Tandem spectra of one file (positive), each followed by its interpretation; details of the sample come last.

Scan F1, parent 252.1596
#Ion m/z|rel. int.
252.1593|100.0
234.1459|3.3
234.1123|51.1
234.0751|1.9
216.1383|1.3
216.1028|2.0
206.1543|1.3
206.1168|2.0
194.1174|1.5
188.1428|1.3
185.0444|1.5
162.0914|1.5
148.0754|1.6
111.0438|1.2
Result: Composition C14H22NO3+; not identified further. Another ion of the same compound would help confirm this. Observed at 2.0 min.

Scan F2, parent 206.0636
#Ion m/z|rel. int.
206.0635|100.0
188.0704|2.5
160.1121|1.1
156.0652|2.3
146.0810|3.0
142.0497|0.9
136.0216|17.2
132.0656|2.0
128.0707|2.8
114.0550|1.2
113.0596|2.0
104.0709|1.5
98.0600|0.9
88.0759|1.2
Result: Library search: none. Ranked ion formulas (unconfirmed): C11H12NOS+ (score 0.12, explains 27%). Small ions: 104.0709 C4H10NO2+. Observed at 1.7 min.

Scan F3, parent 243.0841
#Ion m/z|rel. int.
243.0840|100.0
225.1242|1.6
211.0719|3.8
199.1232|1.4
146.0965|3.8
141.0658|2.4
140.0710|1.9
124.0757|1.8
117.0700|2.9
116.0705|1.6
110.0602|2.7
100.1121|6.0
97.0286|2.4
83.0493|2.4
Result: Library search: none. No formula scored well. Small ions: 141.0658 C6H9N2O2+, 140.0710 C7H10NO2+, 124.0757 C7H10NO+, 117.0700 C9H9+, 110.0602 C6H8NO+, 83.0493 C5H7O+. Observed at 1.1 min.

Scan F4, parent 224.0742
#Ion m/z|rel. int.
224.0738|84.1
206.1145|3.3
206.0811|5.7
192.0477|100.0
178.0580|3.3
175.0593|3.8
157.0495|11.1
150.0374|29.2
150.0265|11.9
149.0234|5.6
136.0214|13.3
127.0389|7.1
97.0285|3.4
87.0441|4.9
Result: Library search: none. Ranked ion formulas (unconfirmed): C11H14NO2S+ (score 0.86, explains 46%). The first would be C11H13NO2S as [M+H]+. Assuming C11H14NO2S+: fragment formulas: 192.0477 C10H10NOS+, 150.0374 C8H8NS+, 136.0214 C7H6NS+, 87.0441 C4H7O2+. Precursor loses CH4O to 192.0477. Observed at 1.6 min.

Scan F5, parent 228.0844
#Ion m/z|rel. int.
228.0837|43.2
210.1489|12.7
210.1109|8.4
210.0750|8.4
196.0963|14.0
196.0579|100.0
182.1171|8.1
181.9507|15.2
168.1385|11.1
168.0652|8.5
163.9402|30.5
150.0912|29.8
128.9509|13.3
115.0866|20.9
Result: Ion C8H15NNaO5+, likely [M+Na]+ of C8H15NO5; structure open. Observed at 1.6 min.

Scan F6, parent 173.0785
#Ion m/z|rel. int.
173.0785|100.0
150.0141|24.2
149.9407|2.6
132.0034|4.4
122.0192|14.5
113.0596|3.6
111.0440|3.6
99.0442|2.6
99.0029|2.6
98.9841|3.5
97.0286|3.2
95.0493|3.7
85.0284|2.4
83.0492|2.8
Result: Best ion formula, uncertain: C6H14NaO4+. Observed at 1.1 min.

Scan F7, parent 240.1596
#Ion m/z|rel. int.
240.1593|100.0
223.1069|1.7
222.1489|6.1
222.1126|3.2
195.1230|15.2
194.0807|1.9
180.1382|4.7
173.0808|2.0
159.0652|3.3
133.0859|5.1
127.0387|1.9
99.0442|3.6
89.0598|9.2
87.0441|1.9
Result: Best ion formula, uncertain: C13H22NO3+. This scan alone may not settle the call. Observed at 2.0 min.
Assigned peaks: 87.0441 = C4H7O2+ | 99.0442 = C5H7O2+ | 127.0387 = C6H7O3+ | 180.1382 = C11H18NO+ (C2H4O2 lost) | 222.1489 = C13H20NO2+ (H2O lost) | 240.1593 = precursor

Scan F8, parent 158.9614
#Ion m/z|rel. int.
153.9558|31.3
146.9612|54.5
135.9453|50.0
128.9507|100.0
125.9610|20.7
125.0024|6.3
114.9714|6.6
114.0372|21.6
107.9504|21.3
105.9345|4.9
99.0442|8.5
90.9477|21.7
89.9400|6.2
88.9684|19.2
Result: Reads as inorganic or metal-containing ion. Observed at 1.7 min.

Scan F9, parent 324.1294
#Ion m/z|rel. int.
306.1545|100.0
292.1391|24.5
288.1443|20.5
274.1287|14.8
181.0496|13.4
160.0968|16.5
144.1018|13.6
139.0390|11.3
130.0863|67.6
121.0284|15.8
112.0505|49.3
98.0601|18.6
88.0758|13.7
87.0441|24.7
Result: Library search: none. No formula scored well. Small ions: 160.0968 C7H14NO3+, 144.1018 C7H14NO2+, 130.0863 C6H12NO2+, 112.0505 C4H6N3O+, 98.0601 C5H8NO+, 88.0758 C4H10NO+, 87.0441 C4H7O2+. Observed at 0.9 min.

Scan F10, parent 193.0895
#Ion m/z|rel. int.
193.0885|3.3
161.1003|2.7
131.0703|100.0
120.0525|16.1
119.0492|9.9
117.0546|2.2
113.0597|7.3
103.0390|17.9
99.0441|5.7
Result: Best ion formula, uncertain: C8H17O3S+. Observed at 0.9 min.
Assigned peaks: 99.0441 = C5H7O2+ (C3H10OS lost) | 103.0390 = C4H7O3+ (C4H10S lost) | 113.0597 = C6H9O2+ (C2H8OS lost) | 131.0703 = C6H11O3+ (C2H6S lost) | 193.0885 = precursor

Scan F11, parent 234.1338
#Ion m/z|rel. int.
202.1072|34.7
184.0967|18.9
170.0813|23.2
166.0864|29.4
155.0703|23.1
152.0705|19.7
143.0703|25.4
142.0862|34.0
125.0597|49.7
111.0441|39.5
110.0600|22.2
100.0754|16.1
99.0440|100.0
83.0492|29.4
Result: Tentatively N-(4-hydroxy-2,5-dimethoxy-6-methyloxan-3-yl)acetamide, COC1OC(C)C(OC)C(O)C1NC(C)=O or a related isomer (C10H19NO5, [M+H]+). Class: Organooxygen compounds. Observed at 1.4 min.
Assigned peaks: 83.0492 = C5H7O+ | 99.0440 = C5H7O2+ | 100.0754 = C5H10NO+ | 110.0600 = C6H8NO+ | 111.0441 = C6H7O2+ | 125.0597 = C7H9O2+ | 142.0862 = C7H12NO2+ (C3H8O3 lost) | 143.0703 = C7H11O3+ (C3H9NO2 lost) | 152.0705 = C8H10NO2+ (C2H10O3 lost) | 155.0703 = C8H11O3+ (C2H9NO2 lost) | 166.0864 = C9H12NO2+ (CH8O3 lost) | 170.0813 = C8H12NO3+ (C2H8O2 lost) | 184.0967 = C9H14NO3+ (CH6O2 lost) | 202.1072 = C9H16NO4+ (CH4O lost)

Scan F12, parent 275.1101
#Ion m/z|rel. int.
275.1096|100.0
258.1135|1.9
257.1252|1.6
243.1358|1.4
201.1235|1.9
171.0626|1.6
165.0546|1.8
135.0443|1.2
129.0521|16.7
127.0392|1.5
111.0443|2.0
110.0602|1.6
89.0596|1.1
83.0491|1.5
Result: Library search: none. Ranked ion formulas (unconfirmed): C10H20NaO7+ (score 0.18, explains 64%). Precursor loses C6H10O4 to 129.0521. Small ions: 111.0443 C6H7O2+, 110.0602 C6H8NO+, 89.0596 C4H9O2+, 83.0491 C5H7O+. Observed at 1.2 min.

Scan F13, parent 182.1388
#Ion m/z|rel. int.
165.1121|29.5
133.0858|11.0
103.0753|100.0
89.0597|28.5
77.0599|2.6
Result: [M+NH4]+ of C7H16O4, probably Triethylene glycol monomethyl ether, COCCOCCOCCO. Observed at 2.2 min.
Assigned peaks: 89.0597 = C4H9O2+ (C3H11NO2 lost) | 103.0753 = C5H11O2+ (C2H9NO2 lost) | 133.0858 = C6H13O3+ (CH7NO lost) | 165.1121 = C7H17O4+ (NH3 lost)
Structure candidates for C7H16O4 [M+NH4]+, most likely first: Triethylene glycol monomethyl ether, COCCOCCOCCO 0.80 | none of these 0.20

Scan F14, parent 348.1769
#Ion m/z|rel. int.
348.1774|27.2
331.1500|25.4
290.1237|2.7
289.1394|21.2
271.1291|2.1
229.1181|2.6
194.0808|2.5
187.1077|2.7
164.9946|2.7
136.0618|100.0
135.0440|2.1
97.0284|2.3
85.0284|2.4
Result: Best ion formula, uncertain: C14H26N3O7+. Another ion of the same compound would help confirm this. Observed at 0.9 min.

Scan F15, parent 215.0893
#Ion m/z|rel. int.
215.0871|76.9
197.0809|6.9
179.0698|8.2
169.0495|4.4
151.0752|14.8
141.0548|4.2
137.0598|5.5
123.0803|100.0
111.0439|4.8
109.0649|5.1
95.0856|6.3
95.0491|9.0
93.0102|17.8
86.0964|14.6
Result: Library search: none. No formula scored well. Small ions: 123.0803 C8H11O+. Observed at 1.6 min.

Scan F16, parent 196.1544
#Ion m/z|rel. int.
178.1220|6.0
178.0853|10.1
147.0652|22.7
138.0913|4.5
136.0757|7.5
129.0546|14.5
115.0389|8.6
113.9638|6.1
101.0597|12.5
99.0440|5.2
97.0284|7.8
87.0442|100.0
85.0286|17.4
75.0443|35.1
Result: Ion C8H22NO4+, likely [M+NH4]+ of C8H18O4; structure open. Observed at 1.1 min.
Assigned peaks: 75.0443 = C3H7O2+ | 85.0286 = C4H5O2+ | 87.0442 = C4H7O2+ | 99.0440 = C5H7O2+ (C3H15NO2 lost) | 101.0597 = C5H9O2+ (C3H13NO2 lost)

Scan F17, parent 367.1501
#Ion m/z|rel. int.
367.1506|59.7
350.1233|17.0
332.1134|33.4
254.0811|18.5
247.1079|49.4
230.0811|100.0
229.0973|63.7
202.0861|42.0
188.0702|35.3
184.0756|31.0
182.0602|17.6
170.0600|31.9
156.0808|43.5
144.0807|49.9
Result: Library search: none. Ranked ion formulas (unconfirmed): C17H23N2O7+ (score 0.92, explains 100%). The first would be C17H22N2O7 as [M+H]+. Assuming C17H23N2O7+: main product ions: 350.1233 C17H20NO7+, 332.1134 C17H18NO6+, 254.0811 C15H12NO3+, 247.1079 C13H15N2O3+, 230.0811 C13H12NO3+, 229.0973 C13H13N2O2+, 202.0861 C12H12NO2+, 188.0702 C11H10NO2+, 184.0756 C12H10NO+, 182.0602 C12H8NO+, 170.0600 C11H8NO+, 156.0808 C11H10N+, 144.0807 C10H10N+. Precursor loses NH3 to 350.1233, H2O + NH3 to 332.1134. Observed at 1.6 min.

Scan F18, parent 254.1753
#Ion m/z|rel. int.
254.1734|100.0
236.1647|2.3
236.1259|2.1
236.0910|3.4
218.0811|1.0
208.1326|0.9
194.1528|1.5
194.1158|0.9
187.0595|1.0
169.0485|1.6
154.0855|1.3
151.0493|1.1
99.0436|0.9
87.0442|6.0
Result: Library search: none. No formula scored well. Precursor loses H2O to 236.1647, C2H6O to 208.1326, C2H4O2 to 194.1528. Small ions: 99.0436 C5H7O2+, 87.0442 C4H7O2+. Observed at 2.1 min.

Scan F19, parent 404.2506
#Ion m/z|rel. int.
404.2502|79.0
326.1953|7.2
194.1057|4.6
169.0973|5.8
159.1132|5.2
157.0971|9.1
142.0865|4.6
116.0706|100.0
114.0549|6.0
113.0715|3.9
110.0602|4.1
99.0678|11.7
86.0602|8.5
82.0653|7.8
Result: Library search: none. Ranked ion formulas (unconfirmed): C17H34N5O6+ (score 0.27, explains 86%). Small ions: 169.0973 C8H13N2O2+, 159.1132 C7H15N2O2+, 157.0971 C7H13N2O2+, 116.0706 C5H10NO2+, 114.0549 C5H8NO2+, 86.0602 C4H8NO+, 82.0653 C5H8N+. Observed at 1.1 min.

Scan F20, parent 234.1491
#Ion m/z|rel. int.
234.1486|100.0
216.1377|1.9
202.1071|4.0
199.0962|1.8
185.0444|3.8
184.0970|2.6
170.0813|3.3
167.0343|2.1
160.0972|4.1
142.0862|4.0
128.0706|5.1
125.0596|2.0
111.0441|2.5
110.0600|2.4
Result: Composition C14H20NO2+; not identified further. This scan alone may not settle the call. Observed at 2.0 min.

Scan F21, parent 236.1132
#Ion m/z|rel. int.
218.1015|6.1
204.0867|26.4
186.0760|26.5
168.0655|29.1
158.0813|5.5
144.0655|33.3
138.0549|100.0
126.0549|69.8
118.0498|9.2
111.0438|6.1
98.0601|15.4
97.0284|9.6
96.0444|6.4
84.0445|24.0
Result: Likely Methyl 2-acetamido-2-deoxy-glucopyranoside, COC1OC(CO)C(O)C(O)C1NC(C)=O or a close isomer (C9H17NO6, [M+H]+). Observed at 1.0 min.
Assigned peaks: 84.0445 = C4H6NO+ | 96.0444 = C5H6NO+ | 97.0284 = C5H5O2+ | 98.0601 = C5H8NO+ | 111.0438 = C6H7O2+ | 118.0498 = C4H8NO3+ | 126.0549 = C6H8NO2+ | 138.0549 = C7H8NO2+ (C2H10O4 lost) | 144.0655 = C6H10NO3+ (C3H8O3 lost) | 158.0813 = C7H12NO3+ (C2H6O3 lost) | 168.0655 = C8H10NO3+ (CH8O3 lost) | 186.0760 = C8H12NO4+ (CH6O2 lost) | 204.0867 = C8H14NO5+ (CH4O lost) | 218.1015 = C9H16NO5+ (H2O lost)

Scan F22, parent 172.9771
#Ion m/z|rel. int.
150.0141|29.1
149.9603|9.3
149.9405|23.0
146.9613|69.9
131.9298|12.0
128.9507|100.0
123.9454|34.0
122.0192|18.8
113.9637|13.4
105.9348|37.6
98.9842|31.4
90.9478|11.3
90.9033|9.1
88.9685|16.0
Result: Reads as inorganic or metal-containing ion. Observed at 0.8 min.

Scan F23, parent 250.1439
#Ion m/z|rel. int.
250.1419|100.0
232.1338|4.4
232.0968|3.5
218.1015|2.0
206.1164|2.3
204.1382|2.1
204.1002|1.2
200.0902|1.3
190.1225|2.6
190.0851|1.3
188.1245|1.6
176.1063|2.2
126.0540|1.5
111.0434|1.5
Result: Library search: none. No formula scored well. Precursor loses H2O to 232.1338, CH2O2 to 204.1382, C2H4O2 to 190.1225. Observed at 2.0 min.

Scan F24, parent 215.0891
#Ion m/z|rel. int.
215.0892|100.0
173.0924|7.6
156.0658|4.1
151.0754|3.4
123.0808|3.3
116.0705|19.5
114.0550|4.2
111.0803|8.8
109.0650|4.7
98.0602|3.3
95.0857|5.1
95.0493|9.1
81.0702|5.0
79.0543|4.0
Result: Ion C8H16NaO5+, likely [M+Na]+ of C8H16O5; structure open. Observed at 1.2 min.
Assigned peaks: 79.0543 = C6H7+ | 81.0702 = C6H9+ | 95.0493 = C6H7O+ | 95.0857 = C7H11+ | 109.0650 = C7H9O+ | 111.0803 = C7H11O+ | 123.0808 = C8H11O+ (H5NaO4 lost) | 215.0892 = precursor

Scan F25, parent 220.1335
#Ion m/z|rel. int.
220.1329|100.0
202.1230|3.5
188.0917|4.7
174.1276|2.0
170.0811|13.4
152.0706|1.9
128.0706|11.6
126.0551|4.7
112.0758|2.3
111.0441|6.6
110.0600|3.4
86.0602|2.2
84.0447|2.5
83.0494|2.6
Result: Ion C13H18NO2+, likely [M+H]+ of C13H17NO2; structure open. Observed at 1.7 min.
Assigned peaks: 83.0494 = C5H7O+ | 84.0447 = C4H6NO+ | 86.0602 = C4H8NO+ | 110.0600 = C6H8NO+ | 111.0441 = C6H7O2+ | 112.0758 = C6H10NO+ | 126.0551 = C6H8NO2+ (C7H10 lost) | 128.0706 = C6H10NO2+ (C7H8 lost) | 152.0706 = C8H10NO2+ (C5H8 lost) | 174.1276 = C12H16N+ (CH2O2 lost) | 202.1230 = C13H16NO+ (H2O lost) | 220.1329 = precursor

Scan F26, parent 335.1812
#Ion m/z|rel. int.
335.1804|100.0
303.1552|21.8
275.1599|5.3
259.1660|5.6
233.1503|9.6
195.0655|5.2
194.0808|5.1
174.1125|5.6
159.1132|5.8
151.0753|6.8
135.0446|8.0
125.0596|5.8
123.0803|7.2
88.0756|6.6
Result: Best ion formula, uncertain: C14H27N2O7+. Another ion of the same compound would help confirm this. Observed at 1.2 min.
Assigned peaks: 88.0756 = C4H10NO+ | 123.0803 = C8H11O+ | 125.0596 = C7H9O2+ | 135.0446 = C8H7O2+ | 151.0753 = C9H11O2+ | 159.1132 = C7H15N2O2+ | 174.1125 = C8H16NO3+ | 233.1503 = C10H21N2O4+ | 259.1660 = C12H23N2O4+ (C2H4O3 lost) | 275.1599 = C12H23N2O5+ (C2H4O2 lost) | 303.1552 = C13H23N2O6+ (CH4O lost) | 335.1804 = precursor

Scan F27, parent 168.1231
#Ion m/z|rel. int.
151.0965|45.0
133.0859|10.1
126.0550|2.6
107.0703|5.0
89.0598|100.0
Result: [M+NH4]+ of C6H14O4, probably Triethylene glycol, OCCOCCOCCO. Observed at 1.1 min.
Assigned peaks: 89.0598 = C4H9O2+ (C2H9NO2 lost) | 107.0703 = C4H11O3+ (C2H7NO lost) | 133.0859 = C6H13O3+ (H2O + NH3 lost) | 151.0965 = C6H15O4+ (NH3 lost)
Structure candidates for C6H14O4 [M+NH4]+, most likely first: Triethylene glycol, OCCOCCOCCO 0.81 | none of these 0.19

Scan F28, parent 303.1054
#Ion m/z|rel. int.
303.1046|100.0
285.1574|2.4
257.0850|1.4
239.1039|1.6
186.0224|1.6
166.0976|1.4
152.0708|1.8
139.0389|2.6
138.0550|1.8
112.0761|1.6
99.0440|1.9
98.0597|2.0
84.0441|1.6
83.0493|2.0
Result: Best ion formula, uncertain: C11H20NaO8+. Another ion of the same compound would help confirm this. Observed at 1.7 min.

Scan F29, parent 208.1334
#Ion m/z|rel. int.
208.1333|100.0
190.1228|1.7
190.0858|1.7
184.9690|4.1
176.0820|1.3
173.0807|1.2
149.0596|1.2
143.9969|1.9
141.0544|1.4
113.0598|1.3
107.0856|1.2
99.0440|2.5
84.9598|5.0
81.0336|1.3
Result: Best ion formula, uncertain: C12H18NO2+. This scan alone may not settle the call. Observed at 1.5 min.

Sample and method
Source given for the study: environmental samples
Instrument: Q Exactive
Preparation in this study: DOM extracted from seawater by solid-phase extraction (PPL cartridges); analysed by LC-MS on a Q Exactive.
Run details: method: Q Exactive LC-MS; extract: solid-phase extraction (PPL); material: coral reef seawater dissolved organic matter; setting: coral reef
Data set: DOM - Curacao Coral Reef
MassIVE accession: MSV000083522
